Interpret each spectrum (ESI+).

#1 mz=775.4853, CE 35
89.0597;100.0 [C4H9O2+] 133.0860;96.8 177.1124;59.9 87.0441;32.5 [C4H7O2+] 720.3152;24.5 567.5475;22.9 117.0911;22.6 [C6H13O2+] 606.0813;21.8 217.1352;20.9 283.1758;20.7 [C12H27O7+] 89.0623;20.6 610.5573;19.4 150.0766;19.3 440.2459;18.9
Interpretation: Ion formula probably C40H71O14+. (p = 0.56) The spectrum may be mixed. Observed at 1.1 min.

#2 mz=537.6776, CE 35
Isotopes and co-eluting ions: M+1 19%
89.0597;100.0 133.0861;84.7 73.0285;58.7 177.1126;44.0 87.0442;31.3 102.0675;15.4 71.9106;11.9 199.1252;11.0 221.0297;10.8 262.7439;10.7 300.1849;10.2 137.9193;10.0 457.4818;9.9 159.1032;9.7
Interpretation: Low-mass fragments fit 89.0597 C4H9O2+, 87.0442 C4H7O2+, 73.0285 C3H5O2+. Formula: undetermined. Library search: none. Observed at 1.1 min.

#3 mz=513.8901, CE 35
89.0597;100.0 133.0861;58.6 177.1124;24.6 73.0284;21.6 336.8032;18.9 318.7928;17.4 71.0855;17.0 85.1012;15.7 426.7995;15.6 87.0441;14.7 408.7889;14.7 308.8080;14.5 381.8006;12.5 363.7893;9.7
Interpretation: Low-mass fragments fit 89.0597 C4H9O2+, 87.0441 C4H7O2+, 85.1012 C6H13+, 73.0284 C3H5O2+, 71.0855 C5H11+. Formula: undetermined. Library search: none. The spectrum may be mixed. Observed at 1.1 min.

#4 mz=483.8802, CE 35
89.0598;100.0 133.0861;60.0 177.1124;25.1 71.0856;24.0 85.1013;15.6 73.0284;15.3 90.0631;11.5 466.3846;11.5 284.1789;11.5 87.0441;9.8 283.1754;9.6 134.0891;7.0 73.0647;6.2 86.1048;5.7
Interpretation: Low-mass fragments fit 89.0598 C4H9O2+, 87.0441 C4H7O2+, 85.1013 C6H13+, 73.0647 C4H9O+, 73.0284 C3H5O2+, 71.0856 C5H11+. Formula: undetermined. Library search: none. The spectrum may be mixed. Observed at 1.1 min.

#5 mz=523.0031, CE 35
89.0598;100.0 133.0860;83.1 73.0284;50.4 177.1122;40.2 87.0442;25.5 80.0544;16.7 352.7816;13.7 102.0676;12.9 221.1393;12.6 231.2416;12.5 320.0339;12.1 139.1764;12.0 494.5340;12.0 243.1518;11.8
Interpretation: Low-mass fragments fit 89.0598 C4H9O2+, 87.0442 C4H7O2+, 73.0284 C3H5O2+. Formula: undetermined. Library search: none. The spectrum may be mixed. Observed at 1.1 min.

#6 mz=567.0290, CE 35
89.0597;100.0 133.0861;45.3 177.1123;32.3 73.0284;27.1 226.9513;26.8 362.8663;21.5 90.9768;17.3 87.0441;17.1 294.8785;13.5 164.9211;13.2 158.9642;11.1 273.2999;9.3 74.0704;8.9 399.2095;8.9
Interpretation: Low-mass fragments fit 89.0597 C4H9O2+, 87.0441 C4H7O2+, 73.0284 C3H5O2+. Formula: undetermined. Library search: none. Observed at 1.1 min.

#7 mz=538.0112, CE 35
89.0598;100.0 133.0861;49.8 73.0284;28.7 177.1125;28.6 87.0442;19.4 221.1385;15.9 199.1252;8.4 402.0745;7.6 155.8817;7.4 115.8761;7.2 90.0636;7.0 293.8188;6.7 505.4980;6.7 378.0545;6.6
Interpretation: Low-mass fragments fit 89.0598 C4H9O2+, 87.0442 C4H7O2+, 73.0284 C3H5O2+. Formula: undetermined. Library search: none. The spectrum may be mixed. Observed at 1.1 min.

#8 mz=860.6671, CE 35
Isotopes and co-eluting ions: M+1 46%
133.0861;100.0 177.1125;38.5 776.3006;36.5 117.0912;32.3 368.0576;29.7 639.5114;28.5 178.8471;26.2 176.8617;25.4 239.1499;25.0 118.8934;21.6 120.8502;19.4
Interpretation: Low-mass fragments fit 117.0912 C6H13O2+. Formula: undetermined. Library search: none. Observed at 1.1 min.

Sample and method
Instrument: Obitrap ID-X Tribrid
Method: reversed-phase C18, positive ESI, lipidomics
Run type: pooled QC
Sample: material: Bone
Dataset: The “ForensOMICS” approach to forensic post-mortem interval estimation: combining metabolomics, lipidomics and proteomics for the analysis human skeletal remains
